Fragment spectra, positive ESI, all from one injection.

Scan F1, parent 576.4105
55.0547 11 C4H7+
57.0703 10 C4H9+
67.0546 59 C5H7+
81.0700 23 C6H9+
95.0856 16 C7H11+
97.1012 11 C7H13+
109.1012 100 C8H13+
110.1046 13
119.0856 24 C9H11+
155.1068 25 C9H15O2+
173.1172 26 C9H17O3+
229.1436 33 C12H21O4+
383.2427 87
384.2464 24
Which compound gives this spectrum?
C30H58NO9+; most likely C30H54O9 as [M+NH4]+. No structure assigned. tR 6.7 min.

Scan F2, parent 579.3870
57.0704 9 C4H9+
67.0544 7 C5H7+
69.0702 12 C5H9+
83.0857 7 C6H11+
114.8853 7
138.0287 13
184.2047 8
223.1307 11 C11H20NaO3+
267.1204 100 C12H20NaO5+
268.1234 16
313.2737 14 C19H37O3+
323.1462 25 C15H24NaO6+
391.1719 8
579.3887 36 precursor
What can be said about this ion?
Tentative composition C31H56NaO8+. tR 6.8 min.

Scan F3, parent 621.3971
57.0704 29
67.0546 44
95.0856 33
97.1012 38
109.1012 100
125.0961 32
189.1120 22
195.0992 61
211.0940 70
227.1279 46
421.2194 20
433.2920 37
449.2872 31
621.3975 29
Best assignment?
Low-mass fragments fit 125.0961 C8H13O+, 109.1012 C8H13+, 97.1012 C7H13+, 95.0856 C7H11+, 67.0546 C5H7+, 57.0704 C4H9+. tR 6.8 min.

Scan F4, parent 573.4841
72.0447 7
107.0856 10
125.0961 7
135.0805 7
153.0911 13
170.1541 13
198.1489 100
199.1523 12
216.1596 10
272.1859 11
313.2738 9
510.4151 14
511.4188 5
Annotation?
Formula candidates: C32H65N2O6+ (score 0.65, explains 85%). Assuming C32H65N2O6+: peaks explained: 510.4151 C30H56NO5+, 313.2738 C19H37O3+, 272.1859 C14H26NO4+, 216.1596 C11H22NO3+, 198.1489 C11H20NO2+, 170.1541 C10H20NO+, 153.0911 C9H13O2+, 135.0805 C9H11O+, 125.0961 C8H13O+, 107.0856 C8H11+, 72.0447 C3H6NO+. tR 7.0 min.

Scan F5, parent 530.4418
57.0704 35 C4H9+
67.0546 48 C5H7+
71.0859 30 C5H11+
81.0701 20 C6H9+
83.0857 15 C6H11+
85.1013 14 C6H13+
95.0857 21 C7H11+
109.1013 100 C8H13+
155.1067 13 C9H15O2+
173.1173 15 C9H17O3+
229.1436 61 C12H21O4+
341.3050 60 C21H41O3+
342.3083 11
495.4055 35 C30H55O5+ loss of H2O + NH3
What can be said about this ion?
Tentative composition C30H60NO6+. tR 7.5 min.

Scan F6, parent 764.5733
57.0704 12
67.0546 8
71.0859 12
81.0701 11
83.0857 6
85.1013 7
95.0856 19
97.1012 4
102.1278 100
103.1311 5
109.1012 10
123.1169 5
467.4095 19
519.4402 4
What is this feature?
Low-mass fragments fit 109.1012 C8H13+, 102.1278 C6H16N+, 95.0856 C7H11+, 85.1013 C6H13+, 83.0857 C6H11+, 81.0701 C6H9+, 71.0859 C5H11+, 67.0546 C5H7+, 57.0704 C4H9+. tR 7.9 min.

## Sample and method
Source: Homo sapiens
Mass spectrometer: Q Exactive
Material: human milk
